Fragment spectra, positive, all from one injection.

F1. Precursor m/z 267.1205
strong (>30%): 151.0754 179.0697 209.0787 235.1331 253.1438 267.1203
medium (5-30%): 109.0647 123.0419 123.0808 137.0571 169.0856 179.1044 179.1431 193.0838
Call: Likely formula C12H20O5 ([M+Na]+, ion C12H20NaO5+). Estimated probability 0.81. Eluted at 9.2 min.
Annotated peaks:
- 109.0647 C7H9O+
- 137.0571 C6H10NaO2+
- 151.0754 C9H11O2+
- 169.0856 C9H13O3+
- 179.1044 C9H16NaO2+
- 193.0838 C9H14NaO3+
- 209.0787 C9H14NaO4+
- 267.1203 precursor

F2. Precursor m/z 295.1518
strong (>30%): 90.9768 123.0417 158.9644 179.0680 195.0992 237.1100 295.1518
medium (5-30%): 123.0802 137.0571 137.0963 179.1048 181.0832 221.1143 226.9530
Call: Best ion formula, uncertain: C14H24NaO5+. Estimated probability 0.58. Eluted at 9.2 min.
Annotated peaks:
- 137.0571 C6H10NaO2+
- 137.0963 C9H13O+
- 179.1048 C9H16NaO2+
- 181.0832 C8H14NaO3+
- 195.0992 C9H16NaO3+
- 221.1143 C11H18NaO3+
- 237.1100 C11H18NaO4+
- 295.1518 precursor

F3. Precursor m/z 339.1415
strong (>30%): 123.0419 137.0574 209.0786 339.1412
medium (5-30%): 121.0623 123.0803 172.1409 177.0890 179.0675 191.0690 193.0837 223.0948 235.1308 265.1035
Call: Likely formula C15H24O7 ([M+Na]+, ion C15H24NaO7+). Estimated probability 0.89. Eluted at 9.1 min.
Annotated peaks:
- 121.0623 C6H10NaO+
- 137.0574 C6H10NaO2+
- 177.0890 C9H14NaO2+
- 191.0690 C9H12NaO3+
- 193.0837 C9H14NaO3+
- 209.0786 C9H14NaO4+
- 223.0948 C10H16NaO4+
- 235.1308 C12H20NaO3+
- 339.1412 precursor

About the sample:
Study organism: Coral
Instrument: Q Exactive
Study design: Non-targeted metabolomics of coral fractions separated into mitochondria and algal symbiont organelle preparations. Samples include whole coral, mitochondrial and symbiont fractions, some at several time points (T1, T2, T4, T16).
Title: Coral Organelles
MassIVE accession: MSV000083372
